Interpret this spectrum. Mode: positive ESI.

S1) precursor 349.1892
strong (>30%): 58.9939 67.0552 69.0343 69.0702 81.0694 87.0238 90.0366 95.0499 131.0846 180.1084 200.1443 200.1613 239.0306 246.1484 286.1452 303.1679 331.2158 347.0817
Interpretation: By mass alone: 95.0499 C6H7O+, 81.0694 C6H9+, 69.0702 C5H9+, 69.0343 C4H5O+, 67.0552 C5H7+. No formula scored well. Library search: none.

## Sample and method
Species: Homo sapiens
Mass spectrometer: 6545 Q-TOF LC/MS
Project: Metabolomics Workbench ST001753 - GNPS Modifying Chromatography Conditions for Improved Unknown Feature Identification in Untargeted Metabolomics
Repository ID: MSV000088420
